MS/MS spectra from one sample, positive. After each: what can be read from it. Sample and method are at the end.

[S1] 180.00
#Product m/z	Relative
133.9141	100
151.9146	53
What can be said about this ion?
Reads as inorganic or metal-containing ion. Confidence 0.80. Retention time: 0.4 min.

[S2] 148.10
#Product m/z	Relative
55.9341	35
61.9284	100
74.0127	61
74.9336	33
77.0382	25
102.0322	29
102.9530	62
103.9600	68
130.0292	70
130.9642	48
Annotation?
Reads as inorganic or metal-containing ion. A better scan would help confirm this. Confidence 0.78. Retention time: 0.4 min.

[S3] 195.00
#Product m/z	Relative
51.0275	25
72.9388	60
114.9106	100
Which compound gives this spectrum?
Reads as inorganic or metal-containing ion. A better scan would help confirm this. Confidence 0.78. Retention time: 0.5 min.

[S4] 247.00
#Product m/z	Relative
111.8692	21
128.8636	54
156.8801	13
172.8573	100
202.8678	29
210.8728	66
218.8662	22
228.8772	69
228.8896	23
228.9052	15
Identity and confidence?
Reads as inorganic or metal-containing ion. A better scan would help confirm this. Confidence 0.78. Retention time: 0.5 min.

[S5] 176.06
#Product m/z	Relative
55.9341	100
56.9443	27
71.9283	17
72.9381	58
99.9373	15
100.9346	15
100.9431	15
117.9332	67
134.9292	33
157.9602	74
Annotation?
Reads as inorganic or metal-containing ion. Confidence 0.80. Retention time: 0.5 min.

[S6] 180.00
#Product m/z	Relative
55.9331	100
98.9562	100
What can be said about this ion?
Reads as inorganic or metal-containing ion. A better scan would help confirm this. Confidence 0.78. Retention time: 0.5 min.

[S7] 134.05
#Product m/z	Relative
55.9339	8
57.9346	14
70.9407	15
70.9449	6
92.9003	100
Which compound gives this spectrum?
Reads as inorganic or metal-containing ion. Confidence 0.80. Retention time: 0.5 min.

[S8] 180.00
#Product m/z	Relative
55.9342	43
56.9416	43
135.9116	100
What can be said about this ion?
Reads as inorganic or metal-containing ion. A better scan would help confirm this. Confidence 0.78. Retention time: 0.6 min.

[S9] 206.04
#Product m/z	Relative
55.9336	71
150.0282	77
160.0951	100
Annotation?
Reads as inorganic or metal-containing ion. A better scan would help confirm this. Confidence 0.78. Retention time: 0.6 min.

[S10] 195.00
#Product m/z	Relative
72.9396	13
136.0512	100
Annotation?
Reads as inorganic or metal-containing ion. A better scan would help confirm this. Confidence 0.78. Retention time: 0.6 min.

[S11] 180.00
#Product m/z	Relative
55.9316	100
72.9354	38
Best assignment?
Reads as inorganic or metal-containing ion. A better scan would help confirm this. Confidence 0.78. Retention time: 0.7 min.

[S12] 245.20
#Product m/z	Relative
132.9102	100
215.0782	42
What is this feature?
Reads as inorganic or metal-containing ion. A better scan would help confirm this. Confidence 0.78. Retention time: 0.7 min.

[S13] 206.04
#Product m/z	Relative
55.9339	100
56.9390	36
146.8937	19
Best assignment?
Reads as inorganic or metal-containing ion. A better scan would help confirm this. Confidence 0.78. Retention time: 0.7 min.

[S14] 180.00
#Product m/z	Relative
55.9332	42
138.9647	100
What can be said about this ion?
Reads as inorganic or metal-containing ion. A better scan would help confirm this. Confidence 0.78. Retention time: 0.8 min.

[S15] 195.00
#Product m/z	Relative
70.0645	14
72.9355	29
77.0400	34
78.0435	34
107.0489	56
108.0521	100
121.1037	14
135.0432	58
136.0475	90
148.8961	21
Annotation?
Reads as inorganic or metal-containing ion. A better scan would help confirm this. Confidence 0.78. Retention time: 0.8 min.

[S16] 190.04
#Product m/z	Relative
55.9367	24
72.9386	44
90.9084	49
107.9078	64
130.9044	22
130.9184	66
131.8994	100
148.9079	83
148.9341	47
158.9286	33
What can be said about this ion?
Reads as inorganic or metal-containing ion. A better scan would help confirm this. Confidence 0.78. Retention time: 0.8 min.

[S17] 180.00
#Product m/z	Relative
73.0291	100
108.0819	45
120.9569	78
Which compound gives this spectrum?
Reads as inorganic or metal-containing ion. A better scan would help confirm this. Confidence 0.78. Retention time: 0.8 min.

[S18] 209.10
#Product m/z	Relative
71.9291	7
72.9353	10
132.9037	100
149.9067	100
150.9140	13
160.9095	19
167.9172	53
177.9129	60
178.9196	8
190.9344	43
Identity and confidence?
Reads as inorganic or metal-containing ion. Confidence 0.80. Retention time: 0.8 min.

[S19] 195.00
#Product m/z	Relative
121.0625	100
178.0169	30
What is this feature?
Reads as inorganic or metal-containing ion. A better scan would help confirm this. Confidence 0.78. Retention time: 0.9 min.

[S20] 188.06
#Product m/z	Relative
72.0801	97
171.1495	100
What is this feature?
Reads as inorganic or metal-containing ion. A better scan would help confirm this. Confidence 0.78. Retention time: 0.9 min.

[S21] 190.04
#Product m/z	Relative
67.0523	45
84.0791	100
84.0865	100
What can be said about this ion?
Reads as inorganic or metal-containing ion. A better scan would help confirm this. Confidence 0.78. Retention time: 0.9 min.

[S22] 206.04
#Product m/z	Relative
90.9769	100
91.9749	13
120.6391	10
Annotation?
Reads as inorganic or metal-containing ion. A better scan would help confirm this. Confidence 0.78. Retention time: 0.9 min.

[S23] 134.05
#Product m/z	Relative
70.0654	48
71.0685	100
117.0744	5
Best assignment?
Reads as inorganic or metal-containing ion. A better scan would help confirm this. Confidence 0.78. Retention time: 0.9 min.

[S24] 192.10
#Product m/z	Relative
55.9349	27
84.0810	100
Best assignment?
Reads as inorganic or metal-containing ion. A better scan would help confirm this. Confidence 0.78. Retention time: 0.9 min.

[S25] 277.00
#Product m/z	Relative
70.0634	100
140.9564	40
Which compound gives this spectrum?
Reads as inorganic or metal-containing ion. A better scan would help confirm this. Confidence 0.78. Retention time: 0.9 min.

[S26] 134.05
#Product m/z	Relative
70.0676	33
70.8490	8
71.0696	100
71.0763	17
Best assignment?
Reads as inorganic or metal-containing ion. A better scan would help confirm this. Confidence 0.78. Retention time: 1.0 min.

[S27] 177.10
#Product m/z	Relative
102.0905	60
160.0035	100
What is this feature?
Reads as inorganic or metal-containing ion. A better scan would help confirm this. Confidence 0.78. Retention time: 1.0 min.

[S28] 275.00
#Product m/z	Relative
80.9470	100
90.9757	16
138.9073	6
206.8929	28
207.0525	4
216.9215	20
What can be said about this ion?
Reads as inorganic or metal-containing ion. Confidence 0.80. Retention time: 1.0 min.

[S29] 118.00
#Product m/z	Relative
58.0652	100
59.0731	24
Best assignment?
Reads as inorganic or metal-containing ion. A better scan would help confirm this. Confidence 0.78. Retention time: 1.0 min.

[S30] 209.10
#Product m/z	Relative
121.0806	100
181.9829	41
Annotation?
Reads as inorganic or metal-containing ion. A better scan would help confirm this. Confidence 0.78. Retention time: 1.1 min.

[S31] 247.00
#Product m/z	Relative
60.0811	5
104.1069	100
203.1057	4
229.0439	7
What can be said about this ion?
Reads as inorganic or metal-containing ion. A better scan would help confirm this. Confidence 0.78. Retention time: 1.1 min.

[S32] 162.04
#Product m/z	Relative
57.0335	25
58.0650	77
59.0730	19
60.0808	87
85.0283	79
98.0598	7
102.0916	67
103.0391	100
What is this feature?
Low-mass fragments fit 103.0391 C4H7O3+, 85.0283 C4H5O2+, 58.0650 C3H8N+, 57.0335 C3H5O+. Commonly read as 85.0283 (the acylcarnitine marker), though other structures fit. No confident formula. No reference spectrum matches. Retention time: 1.1 min.

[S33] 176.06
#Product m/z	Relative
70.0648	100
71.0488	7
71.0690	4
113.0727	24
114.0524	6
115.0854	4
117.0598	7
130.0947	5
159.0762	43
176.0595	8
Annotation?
Reads as inorganic or metal-containing ion. A better scan would help confirm this. Confidence 0.78. Retention time: 1.1 min.

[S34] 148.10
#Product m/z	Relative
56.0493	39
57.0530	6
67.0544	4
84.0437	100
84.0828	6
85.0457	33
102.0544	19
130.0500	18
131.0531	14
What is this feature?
Reads as inorganic or metal-containing ion. A better scan would help confirm this. Confidence 0.78. Retention time: 1.1 min.

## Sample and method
Organism or sample type: Mus musculus
Acquired on: ABI Sciex 5600 TripleTOF
Preparation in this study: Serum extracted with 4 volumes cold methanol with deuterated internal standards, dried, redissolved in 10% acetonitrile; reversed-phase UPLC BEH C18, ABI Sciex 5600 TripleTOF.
Genotype: wild type
Treatment: none (chow diet)
Material: serum
Sample: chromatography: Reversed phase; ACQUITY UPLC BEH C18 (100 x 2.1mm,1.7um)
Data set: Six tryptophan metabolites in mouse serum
